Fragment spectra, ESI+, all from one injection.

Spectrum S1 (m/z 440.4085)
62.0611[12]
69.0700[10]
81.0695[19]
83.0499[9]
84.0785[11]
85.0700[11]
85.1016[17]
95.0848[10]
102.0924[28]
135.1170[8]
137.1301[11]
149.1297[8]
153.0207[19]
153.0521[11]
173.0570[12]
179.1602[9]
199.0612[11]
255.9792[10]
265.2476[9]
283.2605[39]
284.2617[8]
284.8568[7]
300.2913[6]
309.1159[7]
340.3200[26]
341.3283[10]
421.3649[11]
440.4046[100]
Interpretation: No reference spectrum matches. No formula scored well. Fragments with one fitting formula: 135.1170 C10H15+, 95.0848 C7H11+, 85.1016 C6H13+, 81.0695 C6H9+, 69.0700 C5H9+. Observed at 17.9 min.

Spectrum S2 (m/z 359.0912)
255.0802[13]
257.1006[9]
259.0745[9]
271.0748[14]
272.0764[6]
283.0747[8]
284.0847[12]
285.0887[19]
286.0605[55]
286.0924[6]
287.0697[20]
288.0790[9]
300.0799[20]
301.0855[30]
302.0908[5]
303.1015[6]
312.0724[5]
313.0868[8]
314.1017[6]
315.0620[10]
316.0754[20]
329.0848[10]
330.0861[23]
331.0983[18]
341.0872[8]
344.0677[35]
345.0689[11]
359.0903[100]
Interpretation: Tentative composition C22H15O5+. This scan alone may not settle the call. Observed at 16.7 min.

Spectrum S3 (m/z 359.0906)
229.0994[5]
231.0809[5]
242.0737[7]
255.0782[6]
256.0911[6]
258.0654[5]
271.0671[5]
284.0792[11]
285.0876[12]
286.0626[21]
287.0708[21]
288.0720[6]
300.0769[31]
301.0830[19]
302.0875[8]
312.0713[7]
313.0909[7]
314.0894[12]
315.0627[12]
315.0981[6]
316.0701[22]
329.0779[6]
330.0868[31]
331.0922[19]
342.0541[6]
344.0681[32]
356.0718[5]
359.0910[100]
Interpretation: Tentative composition C22H15O5+. This scan alone may not settle the call. Observed at 16.7 min.

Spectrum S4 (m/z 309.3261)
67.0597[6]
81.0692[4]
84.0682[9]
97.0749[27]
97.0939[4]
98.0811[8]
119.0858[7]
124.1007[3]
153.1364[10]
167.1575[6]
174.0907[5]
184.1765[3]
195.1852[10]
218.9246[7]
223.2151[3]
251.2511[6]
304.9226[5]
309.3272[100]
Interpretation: [M+H]+ of C20H40N2; a weak lead is 2-heptadecyl-4,5-dihydro-1H-imidazole, CCCCCCCCCCCCCCCCCC1=NCCN1 or something close to it. Observed at 17.8 min.

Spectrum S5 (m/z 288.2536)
55.0546[10] = C4H7+
57.0698[13] = C4H9+
70.0646[3]
71.0698[4]
77.0397[3]
88.0760[100] = C4H10NO+
89.0826[4]
92.0685[3]
98.0571[4]
106.0872[65]
107.0864[13]
108.0966[5]
123.1180[4]
151.9402[3]
178.0564[3]
184.1785[2]
191.9882[3]
227.1982[10]
227.7826[4]
270.2410[5]
288.2571[4]
Interpretation: [M+H]+ of C16H33NO3; a weak lead is Lauryl diethanolamide, CCCCCCCCCCCC(=O)N(CCO)CCO or something close to it. This scan alone may not settle the call. Confidence 0.53. Observed at 16.3 min.
Candidates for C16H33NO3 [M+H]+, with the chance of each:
- Lauryl diethanolamide, CCCCCCCCCCCC(=O)N(CCO)CCO, p=0.53
- not listed, p=0.47

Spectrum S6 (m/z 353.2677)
55.0542[25] = C4H7+
67.0544[40] = C5H7+
68.0564[12]
79.0550[39] = C6H7+
80.0603[12]
81.0698[93] = C6H9+
93.0697[51] = C7H9+
95.0860[77] = C7H11+
97.1036[12]
105.0715[21]
107.0852[43] = C8H11+
109.1007[53] = C8H13+
119.0857[26] = C9H11+
121.1022[18]
123.1169[29] = C9H15+
129.0526[14]
137.1337[15]
149.1324[27] = C11H17+
151.1470[20] = C11H19+
159.1193[14]
161.1315[16] = C12H17+
163.1489[13]
187.1492[29]
243.2102[23] = C18H27+
261.2208[100] = C18H29O+ (loss of C3H8O3)
262.2278[21] = C18H30O+•
279.2323[15] = C18H31O2+ (loss of C3H6O2)
335.2538[22]
Interpretation: Likely the lipid MG 18:3 (C21H36O4, [M+H]+). Confidence 0.90. Observed at 17.8 min.

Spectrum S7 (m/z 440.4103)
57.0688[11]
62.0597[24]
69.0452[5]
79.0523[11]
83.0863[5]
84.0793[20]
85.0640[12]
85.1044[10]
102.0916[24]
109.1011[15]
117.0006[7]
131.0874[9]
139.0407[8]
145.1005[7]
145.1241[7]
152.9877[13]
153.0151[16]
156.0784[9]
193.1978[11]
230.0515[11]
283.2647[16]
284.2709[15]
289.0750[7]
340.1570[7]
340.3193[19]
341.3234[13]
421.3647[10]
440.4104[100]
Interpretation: Tentative composition C27H54NO3+. This scan alone may not settle the call. Observed at 17.9 min.

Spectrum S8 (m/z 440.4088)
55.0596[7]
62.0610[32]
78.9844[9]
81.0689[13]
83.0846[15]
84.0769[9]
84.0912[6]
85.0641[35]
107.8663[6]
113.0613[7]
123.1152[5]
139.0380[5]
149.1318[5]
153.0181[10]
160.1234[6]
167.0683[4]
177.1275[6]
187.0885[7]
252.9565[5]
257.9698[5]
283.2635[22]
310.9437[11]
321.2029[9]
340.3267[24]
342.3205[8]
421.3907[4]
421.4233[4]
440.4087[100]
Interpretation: Tentative composition C27H54NO3+. Observed at 17.9 min.

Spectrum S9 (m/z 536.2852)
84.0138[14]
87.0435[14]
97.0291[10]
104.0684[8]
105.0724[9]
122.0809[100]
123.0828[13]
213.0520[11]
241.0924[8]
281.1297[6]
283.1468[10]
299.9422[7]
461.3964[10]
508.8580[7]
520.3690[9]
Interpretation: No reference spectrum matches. No formula scored well. Fragments with one fitting formula: 122.0809 C4H12NO3+, 87.0435 C4H7O2+. Observed at 16.2 min.

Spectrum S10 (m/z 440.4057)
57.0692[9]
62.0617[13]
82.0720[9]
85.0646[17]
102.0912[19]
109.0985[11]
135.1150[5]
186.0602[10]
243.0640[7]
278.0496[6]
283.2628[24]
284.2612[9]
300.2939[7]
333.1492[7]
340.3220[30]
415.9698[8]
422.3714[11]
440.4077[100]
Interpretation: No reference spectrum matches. No formula scored well. Fragments with one fitting formula: 102.0912 C5H12NO+, 85.0646 C5H9O+, 57.0692 C4H9+. Observed at 17.8 min.

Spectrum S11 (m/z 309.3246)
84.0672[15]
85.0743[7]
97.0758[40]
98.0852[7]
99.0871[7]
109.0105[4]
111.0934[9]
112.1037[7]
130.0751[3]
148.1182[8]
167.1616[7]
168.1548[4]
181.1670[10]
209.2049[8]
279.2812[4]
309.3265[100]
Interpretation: Tentative composition C20H41N2+. This scan alone may not settle the call. Observed at 17.8 min.

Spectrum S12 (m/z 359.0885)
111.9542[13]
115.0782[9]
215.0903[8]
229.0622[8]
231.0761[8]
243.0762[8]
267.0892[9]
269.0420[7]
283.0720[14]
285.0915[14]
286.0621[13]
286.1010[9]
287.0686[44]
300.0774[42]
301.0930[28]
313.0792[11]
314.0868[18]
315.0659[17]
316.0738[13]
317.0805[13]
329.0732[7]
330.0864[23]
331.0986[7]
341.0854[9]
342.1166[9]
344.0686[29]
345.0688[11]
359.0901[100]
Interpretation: Tentative composition C22H15O5+. This scan alone may not settle the call. Observed at 16.6 min.

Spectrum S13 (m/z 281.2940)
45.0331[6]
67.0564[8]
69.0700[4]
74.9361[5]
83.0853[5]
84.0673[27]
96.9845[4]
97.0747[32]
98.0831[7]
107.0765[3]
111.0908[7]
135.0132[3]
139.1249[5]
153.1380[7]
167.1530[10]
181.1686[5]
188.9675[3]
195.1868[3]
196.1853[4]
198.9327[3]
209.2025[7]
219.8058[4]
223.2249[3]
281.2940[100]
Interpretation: Composition C18H37N2+; not identified further. This scan alone may not settle the call. Observed at 16.0 min.

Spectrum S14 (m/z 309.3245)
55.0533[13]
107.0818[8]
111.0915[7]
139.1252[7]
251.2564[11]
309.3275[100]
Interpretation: Tentative composition C20H41N2+. This scan alone may not settle the call. Observed at 17.7 min.

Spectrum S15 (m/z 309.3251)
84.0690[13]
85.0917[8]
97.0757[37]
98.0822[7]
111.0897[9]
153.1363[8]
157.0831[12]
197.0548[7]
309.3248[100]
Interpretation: Tentative composition C20H41N2+. This scan alone may not settle the call. Observed at 17.7 min.

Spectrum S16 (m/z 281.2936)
69.0696[7] = C5H9+
70.0661[4]
84.0686[42]
97.0761[76] = C5H9N2+
98.0802[16]
98.1007[4]
139.1194[5]
139.1344[6]
139.1582[6]
153.1383[5] = C9H17N2+
167.1519[7]
181.1759[5]
185.9453[7]
186.9677[6]
195.2154[3]
196.1351[8]
241.8851[4]
250.1032[3]
252.1090[5]
252.2675[4] = C17H34N+ (loss of CH3N)
262.1821[4]
281.2952[100] = precursor
Interpretation: Tentative composition C18H37N2+. This scan alone may not settle the call. Confidence 0.53. Observed at 16.0 min.

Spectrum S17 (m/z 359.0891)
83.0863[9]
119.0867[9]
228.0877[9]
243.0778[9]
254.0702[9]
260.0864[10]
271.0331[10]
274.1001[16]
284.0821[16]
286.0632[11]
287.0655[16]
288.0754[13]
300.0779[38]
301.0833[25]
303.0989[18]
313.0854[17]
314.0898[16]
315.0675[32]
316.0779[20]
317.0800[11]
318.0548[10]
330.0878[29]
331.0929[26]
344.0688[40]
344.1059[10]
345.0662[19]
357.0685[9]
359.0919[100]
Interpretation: Tentative composition C22H15O5+. This scan alone may not settle the call. Observed at 16.6 min.

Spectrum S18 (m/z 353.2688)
57.0335[8] = C3H5O+
67.0543[21] = C5H7+
69.0701[9] = C5H9+
79.0544[37] = C6H7+
81.0702[100] = C6H9+
91.0548[9] = C7H7+
93.0695[35] = C7H9+
95.0846[61] = C7H11+
105.0455[14]
105.0692[18] = C8H9+
107.0870[20]
109.1015[21] = C8H13+
121.1011[10] = C9H13+
123.1185[13]
127.1117[8] = C8H15O+
133.0988[12]
135.1154[23]
137.1317[17] = C10H17+
145.0852[7] = C7H13O3+
149.1348[18]
159.1196[9]
163.1508[7]
191.1481[8]
233.2241[8]
243.2077[19]
261.2230[38]
262.2226[14]
353.2704[10] = precursor
Interpretation: Tentative composition C21H37O4+. Confidence 0.86. Observed at 17.8 min.

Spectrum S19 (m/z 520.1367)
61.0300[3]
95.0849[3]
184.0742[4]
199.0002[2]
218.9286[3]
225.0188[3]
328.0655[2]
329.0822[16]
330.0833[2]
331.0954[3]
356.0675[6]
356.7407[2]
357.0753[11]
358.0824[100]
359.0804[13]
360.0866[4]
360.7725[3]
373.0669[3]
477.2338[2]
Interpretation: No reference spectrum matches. Candidate ion formulas, none certain: C23H26N3O9S+ 0.19. Observed at 16.8 min.

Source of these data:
MS platform: Bruker Daltonics maXis series
Run type: pooled QC
Method: concentrated injection, positive mode
Data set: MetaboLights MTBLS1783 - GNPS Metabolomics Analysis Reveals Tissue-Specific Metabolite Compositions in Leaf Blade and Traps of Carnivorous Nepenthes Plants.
